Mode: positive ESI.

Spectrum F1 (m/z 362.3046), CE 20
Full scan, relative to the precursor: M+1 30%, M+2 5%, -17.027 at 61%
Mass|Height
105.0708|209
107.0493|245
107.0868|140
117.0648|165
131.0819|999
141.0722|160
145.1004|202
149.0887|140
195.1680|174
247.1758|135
Ion formula probably C23H40NO2+. Some main peaks are unassigned, so the spectrum may be mixed. RT = 205 s

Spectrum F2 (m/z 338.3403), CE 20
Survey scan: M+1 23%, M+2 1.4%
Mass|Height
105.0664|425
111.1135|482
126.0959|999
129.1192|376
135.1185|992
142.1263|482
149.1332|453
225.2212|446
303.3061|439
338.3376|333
Mass differences fit H2O + NH3 to 303.3061. Ion formula probably C22H44NO+. This scan alone may not settle the call. Some main peaks are unassigned, so the spectrum may be mixed. RT = 205 s

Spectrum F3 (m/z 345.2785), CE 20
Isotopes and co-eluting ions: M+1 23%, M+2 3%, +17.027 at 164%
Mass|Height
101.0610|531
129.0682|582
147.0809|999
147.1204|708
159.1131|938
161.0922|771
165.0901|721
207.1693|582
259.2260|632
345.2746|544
Not annotated. RT = 205 s

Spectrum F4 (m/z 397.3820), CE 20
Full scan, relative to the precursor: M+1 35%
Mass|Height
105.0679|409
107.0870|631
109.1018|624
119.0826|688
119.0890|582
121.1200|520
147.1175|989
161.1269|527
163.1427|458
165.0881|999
By mass alone: 109.1018 C8H13+, 107.0870 C8H11+. RT = 206 s

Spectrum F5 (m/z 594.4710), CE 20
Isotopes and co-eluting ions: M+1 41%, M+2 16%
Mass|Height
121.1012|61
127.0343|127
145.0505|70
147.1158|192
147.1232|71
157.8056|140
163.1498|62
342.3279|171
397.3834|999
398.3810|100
Likely formula C35H60O6 ([M+NH4]+, ion C35H64NO6+). Estimated probability 0.79. RT = 206 s

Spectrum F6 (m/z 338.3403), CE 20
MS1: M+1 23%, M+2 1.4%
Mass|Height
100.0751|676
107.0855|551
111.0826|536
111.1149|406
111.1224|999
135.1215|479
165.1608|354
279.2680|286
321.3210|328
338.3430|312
Mass differences fit C3H9N to 279.2680. Ion formula probably C22H44NO+. This scan alone may not settle the call. Some main peaks are unassigned, so the spectrum may be mixed. RT = 206 s

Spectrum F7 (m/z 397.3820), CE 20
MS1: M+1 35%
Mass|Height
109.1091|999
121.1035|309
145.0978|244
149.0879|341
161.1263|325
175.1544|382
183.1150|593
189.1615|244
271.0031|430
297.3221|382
Ion formula probably C29H49+. Possibly formed in the source. Some main peaks are unassigned, so the spectrum may be mixed. RT = 206 s

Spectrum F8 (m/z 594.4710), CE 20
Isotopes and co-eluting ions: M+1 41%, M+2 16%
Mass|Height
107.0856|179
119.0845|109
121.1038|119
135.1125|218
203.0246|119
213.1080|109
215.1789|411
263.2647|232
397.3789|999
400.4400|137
Composition C35H64NO6+; not identified further. This scan alone may not settle the call. RT = 207 s

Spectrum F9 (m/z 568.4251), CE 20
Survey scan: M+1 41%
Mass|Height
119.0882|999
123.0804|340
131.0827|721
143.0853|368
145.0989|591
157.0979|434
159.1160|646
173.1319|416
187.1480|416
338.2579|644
Ion formula probably C40H55O2+. The selected precursor is its M+1 isotope peak. RT = 207 s

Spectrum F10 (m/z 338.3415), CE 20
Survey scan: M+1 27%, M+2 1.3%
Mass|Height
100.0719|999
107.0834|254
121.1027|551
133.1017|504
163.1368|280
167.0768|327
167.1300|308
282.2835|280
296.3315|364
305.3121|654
Mass differences fit C2H2O to 296.3315. Ion formula probably C22H44NO+. This scan alone may not settle the call. Some main peaks are unassigned, so the spectrum may be mixed. RT = 207 s

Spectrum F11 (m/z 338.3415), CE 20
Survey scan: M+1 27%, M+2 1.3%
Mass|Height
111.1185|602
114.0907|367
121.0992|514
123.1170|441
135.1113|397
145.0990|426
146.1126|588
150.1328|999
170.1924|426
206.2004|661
Ion formula probably C22H44NO+. This scan alone may not settle the call. Some main peaks are unassigned, so the spectrum may be mixed. RT = 208 s

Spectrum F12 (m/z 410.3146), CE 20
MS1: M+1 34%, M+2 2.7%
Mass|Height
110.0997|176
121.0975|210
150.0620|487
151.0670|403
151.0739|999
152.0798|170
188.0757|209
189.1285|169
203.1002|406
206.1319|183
No confident match or formula. RT = 208 s

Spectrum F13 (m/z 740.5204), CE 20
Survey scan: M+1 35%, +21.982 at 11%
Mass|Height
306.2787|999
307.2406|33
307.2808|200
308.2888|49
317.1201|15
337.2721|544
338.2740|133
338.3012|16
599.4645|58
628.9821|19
[M+H]+ of C41H74NO8P; probably LNAPE 18:2/N-18:2, CCCCCC=CCC=CCCCCCCCC(=O)NCCOP(=O)(O)OCC(O)COC(=O)CCCCCCCC=CCC=CCCCCC or a near isomer. Estimated probability 0.73. RT = 208 s.
Candidates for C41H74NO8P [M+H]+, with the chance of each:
LNAPE 18:2/N-18:2, CCCCCC=CCC=CCCCCCCCC(=O)NCCOP(=O)(O)OCC(O)COC(=O)CCCCCCCC=CCC=CCCCCC 0.73
other 0.27

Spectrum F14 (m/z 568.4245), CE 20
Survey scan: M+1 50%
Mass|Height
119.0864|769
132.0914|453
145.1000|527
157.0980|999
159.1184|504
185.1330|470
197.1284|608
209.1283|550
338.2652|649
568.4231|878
Ion formula probably C40H55O2+. The selected precursor is its M+1 isotope peak. RT = 209 s

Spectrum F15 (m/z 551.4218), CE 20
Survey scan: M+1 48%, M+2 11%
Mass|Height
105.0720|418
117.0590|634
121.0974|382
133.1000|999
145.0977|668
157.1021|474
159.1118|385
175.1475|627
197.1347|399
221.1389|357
Ion formula probably C40H55O+. Some main peaks are unassigned, so the spectrum may be mixed. RT = 209 s

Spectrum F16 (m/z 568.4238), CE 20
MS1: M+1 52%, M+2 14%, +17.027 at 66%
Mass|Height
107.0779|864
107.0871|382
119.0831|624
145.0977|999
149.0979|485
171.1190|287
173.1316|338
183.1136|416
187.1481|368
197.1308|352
Ion formula probably C40H55O2+. The selected precursor is its M+1 isotope peak. RT = 209 s

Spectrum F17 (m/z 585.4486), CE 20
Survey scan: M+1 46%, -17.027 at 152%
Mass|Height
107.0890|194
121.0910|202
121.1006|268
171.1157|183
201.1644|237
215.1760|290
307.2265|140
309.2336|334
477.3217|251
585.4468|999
No annotation. RT = 210 s

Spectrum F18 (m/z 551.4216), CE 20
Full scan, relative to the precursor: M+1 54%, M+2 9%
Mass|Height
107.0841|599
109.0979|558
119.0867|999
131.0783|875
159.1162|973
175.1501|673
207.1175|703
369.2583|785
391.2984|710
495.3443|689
Ion formula probably C40H55O+. This scan alone may not settle the call. Some main peaks are unassigned, so the spectrum may be mixed. RT = 210 s

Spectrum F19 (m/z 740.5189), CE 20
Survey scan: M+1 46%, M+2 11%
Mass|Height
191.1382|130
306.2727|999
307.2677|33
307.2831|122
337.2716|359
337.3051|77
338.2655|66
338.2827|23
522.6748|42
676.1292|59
Composition C41H75NO8P+; not identified further. This scan alone may not settle the call. Estimated probability 0.97. RT = 210 s

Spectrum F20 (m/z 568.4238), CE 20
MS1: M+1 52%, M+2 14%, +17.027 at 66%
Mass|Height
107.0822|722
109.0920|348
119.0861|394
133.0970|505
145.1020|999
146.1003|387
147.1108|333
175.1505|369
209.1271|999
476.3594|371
By mass alone: 145.1020 C11H13+, 133.0970 C5H13N2O2+, 119.0861 C9H11+. RT = 210 s

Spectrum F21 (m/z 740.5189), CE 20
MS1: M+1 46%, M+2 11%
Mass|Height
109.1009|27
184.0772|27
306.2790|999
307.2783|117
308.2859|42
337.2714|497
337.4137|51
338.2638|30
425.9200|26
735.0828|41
[M+H]+ of C41H74NO8P; probably LNAPE 18:2/N-18:2, CCCCCC=CCC=CCCCCCCCC(=O)NCCOP(=O)(O)OCC(O)COC(=O)CCCCCCCC=CCC=CCCCCC or a near isomer. Likely class: Glycerophospholipids. Estimated probability 0.72. RT = 211 s.
Candidates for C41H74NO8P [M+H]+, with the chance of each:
LNAPE 18:2/N-18:2, CCCCCC=CCC=CCCCCCCCC(=O)NCCOP(=O)(O)OCC(O)COC(=O)CCCCCCCC=CCC=CCCCCC 0.72
other 0.28

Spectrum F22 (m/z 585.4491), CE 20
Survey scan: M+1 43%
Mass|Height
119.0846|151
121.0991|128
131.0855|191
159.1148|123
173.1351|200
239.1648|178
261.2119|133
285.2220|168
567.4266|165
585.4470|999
Not annotated. RT = 212 s

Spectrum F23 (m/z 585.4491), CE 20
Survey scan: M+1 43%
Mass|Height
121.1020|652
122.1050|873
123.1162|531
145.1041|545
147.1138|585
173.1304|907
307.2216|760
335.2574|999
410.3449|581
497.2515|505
Ion formula probably C37H61O5+. RT = 213 s

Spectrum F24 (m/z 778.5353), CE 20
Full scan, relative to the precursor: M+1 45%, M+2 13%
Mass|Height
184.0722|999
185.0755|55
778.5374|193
Ion formula probably C44H77NO8P+. Estimated probability 0.84. RT = 214 s

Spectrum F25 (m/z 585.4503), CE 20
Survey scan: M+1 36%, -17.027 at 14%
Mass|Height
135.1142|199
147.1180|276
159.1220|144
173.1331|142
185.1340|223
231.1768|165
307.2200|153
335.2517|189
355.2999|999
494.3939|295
Ion formula probably C37H61O5+. RT = 214 s

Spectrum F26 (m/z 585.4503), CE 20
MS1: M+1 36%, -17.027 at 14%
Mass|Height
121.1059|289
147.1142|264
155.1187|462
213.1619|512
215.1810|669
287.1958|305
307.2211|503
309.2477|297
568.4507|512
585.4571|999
Ion formula probably C37H61O5+. This spectrum alone may not be enough to confirm it. Some main peaks are unassigned, so the spectrum may be mixed. RT = 214 s

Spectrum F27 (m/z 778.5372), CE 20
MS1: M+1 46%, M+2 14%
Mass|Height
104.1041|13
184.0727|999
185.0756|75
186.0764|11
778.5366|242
Likely formula C44H76NO8P ([M+H]+, ion C44H77NO8P+). Estimated probability 0.90. RT = 216 s

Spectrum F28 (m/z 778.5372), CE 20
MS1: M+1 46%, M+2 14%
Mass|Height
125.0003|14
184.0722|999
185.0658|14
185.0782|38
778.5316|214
Composition C44H77NO8P+; not identified further. This scan alone may not settle the call. RT = 216 s

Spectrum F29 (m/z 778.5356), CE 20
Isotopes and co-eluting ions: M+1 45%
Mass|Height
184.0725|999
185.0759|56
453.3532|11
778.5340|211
Likely formula C44H76NO8P ([M+H]+, ion C44H77NO8P+). Estimated probability 0.81. RT = 217 s

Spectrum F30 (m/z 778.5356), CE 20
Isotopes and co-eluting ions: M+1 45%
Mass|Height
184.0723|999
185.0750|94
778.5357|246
Ion formula probably C44H77NO8P+. Likely class: Glycerophospholipids. Estimated probability 0.81. RT = 217 s

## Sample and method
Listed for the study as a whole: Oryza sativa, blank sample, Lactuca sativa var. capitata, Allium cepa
Acquired on: Waters Xevo G2 Q-Tof
Sample: organism: Glehnia littoralis; tissue: flower bud, flower
Project: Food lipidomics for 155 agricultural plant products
